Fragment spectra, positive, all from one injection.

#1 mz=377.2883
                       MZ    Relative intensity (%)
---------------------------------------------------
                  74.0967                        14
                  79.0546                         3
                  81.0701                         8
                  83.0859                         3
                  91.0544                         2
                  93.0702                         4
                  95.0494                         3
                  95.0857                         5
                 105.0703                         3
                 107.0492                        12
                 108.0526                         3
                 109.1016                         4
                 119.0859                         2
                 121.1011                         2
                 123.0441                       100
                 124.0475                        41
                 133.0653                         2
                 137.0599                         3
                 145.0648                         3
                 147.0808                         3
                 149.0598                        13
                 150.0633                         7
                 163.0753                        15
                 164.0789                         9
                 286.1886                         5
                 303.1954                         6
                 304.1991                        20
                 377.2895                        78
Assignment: Small ions: 123.0441 C7H7O2+, 107.0492 C7H7O+, 95.0857 C7H11+, 81.0701 C6H9+, 74.0967 C4H12N+. Retention 336 s.

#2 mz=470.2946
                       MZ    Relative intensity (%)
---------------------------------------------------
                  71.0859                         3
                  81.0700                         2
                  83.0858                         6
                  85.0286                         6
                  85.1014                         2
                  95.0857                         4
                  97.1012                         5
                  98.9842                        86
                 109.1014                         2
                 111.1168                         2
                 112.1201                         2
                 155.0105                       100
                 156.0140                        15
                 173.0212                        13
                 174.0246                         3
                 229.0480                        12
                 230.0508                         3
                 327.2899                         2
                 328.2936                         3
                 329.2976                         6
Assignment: Best ion formula, uncertain: C22H46O8P+. What was isolated is the M+1 isotope of that ion. Confidence 0.52. Retention 351 s.

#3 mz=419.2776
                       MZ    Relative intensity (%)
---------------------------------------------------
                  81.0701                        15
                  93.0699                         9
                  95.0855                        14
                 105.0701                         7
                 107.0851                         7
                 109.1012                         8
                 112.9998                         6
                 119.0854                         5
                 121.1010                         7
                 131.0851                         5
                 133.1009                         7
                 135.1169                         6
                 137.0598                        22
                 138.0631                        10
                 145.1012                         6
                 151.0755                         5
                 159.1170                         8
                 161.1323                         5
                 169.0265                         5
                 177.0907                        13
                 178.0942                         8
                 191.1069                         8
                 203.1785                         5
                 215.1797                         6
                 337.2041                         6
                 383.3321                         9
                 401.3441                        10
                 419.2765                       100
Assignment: Small ions: 161.1323 C12H17+, 159.1170 C12H15+, 145.1012 C11H13+, 131.0851 C10H11+, 119.0854 C9H11+, 109.1012 C8H13+, 107.0851 C8H11+, 105.0701 C8H9+, 95.0855 C7H11+, 93.0699 C7H9+, 81.0701 C6H9+. Retention 358 s.

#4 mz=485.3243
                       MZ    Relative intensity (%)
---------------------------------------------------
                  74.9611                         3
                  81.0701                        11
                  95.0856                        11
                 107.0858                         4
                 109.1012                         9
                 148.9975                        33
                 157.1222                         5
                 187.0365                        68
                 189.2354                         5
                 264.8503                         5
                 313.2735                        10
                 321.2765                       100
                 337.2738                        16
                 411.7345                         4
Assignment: Small ions: 109.1012 C8H13+, 95.0856 C7H11+, 81.0701 C6H9+. Retention 360 s.

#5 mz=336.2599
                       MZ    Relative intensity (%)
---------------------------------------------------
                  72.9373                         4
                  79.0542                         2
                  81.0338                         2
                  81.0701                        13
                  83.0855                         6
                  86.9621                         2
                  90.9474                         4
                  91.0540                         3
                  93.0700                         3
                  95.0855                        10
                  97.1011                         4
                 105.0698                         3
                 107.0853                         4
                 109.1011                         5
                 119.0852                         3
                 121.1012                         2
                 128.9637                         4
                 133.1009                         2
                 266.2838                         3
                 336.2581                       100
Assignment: Small ions: 119.0852 C9H11+, 109.1011 C8H13+, 107.0853 C8H11+, 105.0698 C8H9+, 97.1011 C7H13+, 95.0855 C7H11+, 93.0700 C7H9+, 91.0540 C7H7+, 83.0855 C6H11+, 81.0701 C6H9+, 81.0338 C5H5O+, 79.0542 C6H7+. Retention 363 s.

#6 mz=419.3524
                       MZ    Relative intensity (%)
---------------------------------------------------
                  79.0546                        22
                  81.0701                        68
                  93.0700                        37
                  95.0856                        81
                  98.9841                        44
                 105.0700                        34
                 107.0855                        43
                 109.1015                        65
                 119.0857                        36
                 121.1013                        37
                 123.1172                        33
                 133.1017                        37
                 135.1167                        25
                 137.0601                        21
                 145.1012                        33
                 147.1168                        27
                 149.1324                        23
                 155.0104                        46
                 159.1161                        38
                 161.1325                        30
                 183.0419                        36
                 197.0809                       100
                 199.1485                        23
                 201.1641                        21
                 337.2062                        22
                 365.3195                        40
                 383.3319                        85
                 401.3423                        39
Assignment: Composition C27H47O3+; not identified further. Class: Steroids and steroid derivatives. Confidence 1.00. Retention 369 s.
Fragment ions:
79.0546 C6H7+
81.0701 C6H9+
93.0700 C7H9+
95.0856 C7H11+
105.0700 C8H9+
107.0855 C8H11+
109.1015 C8H13+
119.0857 C9H11+
123.1172 C9H15+
137.0601 C8H9O2+
145.1012 C11H13+
147.1168 C11H15+
149.1324 C11H17+
159.1161 C12H15+
161.1325 C12H17+
199.1485 C15H19+
201.1641 C15H21+
365.3195 C27H41+ (loss of 3 H2O)
383.3319 C27H43O+ (loss of 2 H2O)
401.3423 C27H45O2+ (loss of H2O)

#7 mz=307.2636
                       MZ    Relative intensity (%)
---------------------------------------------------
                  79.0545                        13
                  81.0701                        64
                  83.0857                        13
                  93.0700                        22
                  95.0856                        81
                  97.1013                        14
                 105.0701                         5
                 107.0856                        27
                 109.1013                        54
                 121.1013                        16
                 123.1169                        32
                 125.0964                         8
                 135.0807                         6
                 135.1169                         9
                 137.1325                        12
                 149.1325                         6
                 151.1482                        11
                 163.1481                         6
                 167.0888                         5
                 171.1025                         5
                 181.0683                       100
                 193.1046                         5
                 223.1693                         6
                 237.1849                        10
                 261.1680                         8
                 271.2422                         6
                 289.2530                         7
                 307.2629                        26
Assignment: C20H35O2+; most likely C20H34O2 as [M+H]+. No structure assigned. Confidence 0.79. Retention 375 s.
Fragment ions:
79.0545 C6H7+
81.0701 C6H9+
83.0857 C6H11+
93.0700 C7H9+
95.0856 C7H11+
97.1013 C7H13+
105.0701 C8H9+
107.0856 C8H11+
109.1013 C8H13+ (loss of C12H22O2)
123.1169 C9H15+ (loss of C11H20O2)
125.0964 C8H13O+ (loss of C12H22O)
135.0807 C9H11O+ (loss of C11H24O)
137.1325 C10H17+ (loss of C10H18O2)
149.1325 C11H17+ (loss of C9H18O2)
151.1482 C11H19+ (loss of C9H16O2)
163.1481 C12H19+ (loss of C8H16O2)
223.1693 C14H23O2+ (loss of C6H12)
237.1849 C15H25O2+ (loss of C5H10)
271.2422 C20H31+ (loss of 2 H2O)
289.2530 C20H33O+ (loss of H2O)
307.2629 C20H35O2+ precursor

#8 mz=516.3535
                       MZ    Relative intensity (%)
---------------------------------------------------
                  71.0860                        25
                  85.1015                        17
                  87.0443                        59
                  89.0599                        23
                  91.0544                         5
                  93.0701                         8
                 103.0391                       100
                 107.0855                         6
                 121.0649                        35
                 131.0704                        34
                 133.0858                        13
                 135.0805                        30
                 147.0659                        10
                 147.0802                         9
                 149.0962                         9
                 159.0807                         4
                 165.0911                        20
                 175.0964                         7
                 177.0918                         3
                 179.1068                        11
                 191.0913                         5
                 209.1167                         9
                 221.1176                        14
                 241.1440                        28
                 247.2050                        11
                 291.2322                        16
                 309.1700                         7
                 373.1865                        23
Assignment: Tentatively CCCCCCCCCc1ccc(OCCOCCOCCOCCOCCOCC(=O)O)cc1 or a related isomer (C27H46O8, [M+NH4]+). Confidence 0.52. Retention 401 s.
Structure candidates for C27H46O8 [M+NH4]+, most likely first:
CCCCCCCCCc1ccc(OCCOCCOCCOCCOCCOCC(=O)O)cc1 31%
CCC(C)CCC(CC)c1ccc(OCCOCCOCCOCCOCCOCC(=O)O)cc1 8%
none of these 61%
Fragment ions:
71.0860 C5H11+
85.1015 C6H13+
87.0443 C4H7O2+
91.0544 C7H7+
93.0701 C7H9+
103.0391 C4H7O3+
107.0855 C8H11+
121.0649 C8H9O+
131.0704 C6H11O3+
135.0805 C9H11O+
147.0659 C6H11O4+
147.0802 C10H11O+
149.0962 C10H13O+
165.0911 C10H13O2+
175.0964 C8H15O4+
179.1068 C11H15O2+
191.0913 C8H15O5+
209.1167 C12H17O3+
221.1176 C13H17O3+
241.1440 C13H21O4+
247.2050 C17H27O+
291.2322 C19H31O2+
373.1865 C18H29O8+ (loss of C9H21N)

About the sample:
Organisms in the study include: Homo sapiens, Solanum lycopersicum
Mass spectrometer: Q Exactive
Sample metadata: method: C18-RTshift chromatography, positive mode, Q Exactive; material: mixture of extracts; extract: 70/30 methanol/water, SPE; group: mixture percent fecal 1_fecal 2_tomato_serum: 20_40_20_20
Study: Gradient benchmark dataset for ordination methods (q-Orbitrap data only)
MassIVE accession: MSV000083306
